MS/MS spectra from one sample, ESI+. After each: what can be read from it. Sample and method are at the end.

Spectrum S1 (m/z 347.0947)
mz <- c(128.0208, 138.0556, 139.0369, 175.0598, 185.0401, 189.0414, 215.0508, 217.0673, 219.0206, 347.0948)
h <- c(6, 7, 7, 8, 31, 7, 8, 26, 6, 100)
annotation <- c(NA, NA, "C5H8NaO3+", "C7H11O5+", "C6H10NaO5+", NA, "C7H12NaO6+", "C7H14NaO6+", NA, "C12H20NaO10+ precursor")
Assignment: Best ion formula, uncertain: C12H20NaO10+. Confidence 0.70. Retention 0.3 min.

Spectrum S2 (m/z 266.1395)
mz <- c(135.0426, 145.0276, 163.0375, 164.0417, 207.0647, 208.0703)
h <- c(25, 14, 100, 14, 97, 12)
annotation <- c("C8H7O2+", "C9H5O2+", "C9H7O3+", NA, "C11H11O4+ (loss of C3H9N)", NA)
Assignment: [M]+ of C14H20NO4; best candidate, uncertain: Caffeoylcholine, C[N+](C)(C)CCOC(=O)C=Cc1ccc(O)c(O)c1. Class: Cinnamic acids and derivatives. Confidence 0.69. Retention 1.1 min.
Ranked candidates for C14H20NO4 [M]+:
  0.69 Caffeoylcholine, C[N+](C)(C)CCOC(=O)C=Cc1ccc(O)c(O)c1
  0.31 other

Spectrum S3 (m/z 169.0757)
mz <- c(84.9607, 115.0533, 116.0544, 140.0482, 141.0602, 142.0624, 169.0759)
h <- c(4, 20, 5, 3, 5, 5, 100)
annotation <- c(NA, "C9H7+ (loss of C2H2N2)", NA, "C10H6N+ (loss of CH3N)", NA, NA, "C11H9N2+ precursor")
Assignment: [M+H]+ of C11H8N2; best candidate, uncertain: Norharman, c1ccc2c(c1)[nH]c1cnccc12. This scan alone may not settle the call. Confidence 0.55. Retention 3.0 min.
Ranked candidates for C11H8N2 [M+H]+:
  0.55 Norharman, c1ccc2c(c1)[nH]c1cnccc12
  0.04 5-Carboline, c1ccc2c(c1)[nH]c1ccncc12
  0.41 other

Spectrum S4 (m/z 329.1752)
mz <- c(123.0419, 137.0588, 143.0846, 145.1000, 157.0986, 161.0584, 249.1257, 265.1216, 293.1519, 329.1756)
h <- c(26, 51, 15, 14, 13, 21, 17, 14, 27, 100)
annotation <- c(NA, "C8H9O2+", "C11H11+", "C11H13+", NA, "C10H9O2+", "C18H17O+ (loss of C2H8O3)", "C18H17O2+ (loss of C2H8O2)", "C20H21O2+ (loss of 2 H2O)", "C20H25O4+ precursor")
Assignment: Likely formula C20H24O4 ([M+H]+, ion C20H25O4+). Confidence 0.82. Retention 4.8 min.

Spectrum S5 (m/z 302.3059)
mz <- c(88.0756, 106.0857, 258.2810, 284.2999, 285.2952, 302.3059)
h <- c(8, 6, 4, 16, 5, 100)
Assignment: Ion formula C18H40NO2+; adduct and structure open. This scan alone may not settle the call. Retention 6.4 min.

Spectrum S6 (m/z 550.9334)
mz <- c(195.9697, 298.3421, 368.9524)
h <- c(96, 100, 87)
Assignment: Likely inorganic or metal-containing ion. Confidence 0.80. Retention 12.4 min.

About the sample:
Organism: Coffea arabica
Acquired on: maXis
Coffee form: ground
Latitude and longitude as deposited: 32.87 N, 117.23 W
Method: C18 reverse phase UHPLC, maXis Impact HD, ESI positive
Material: solid coffee (ground or whole beans)
Extract: ethanol-water (19:1)
Title: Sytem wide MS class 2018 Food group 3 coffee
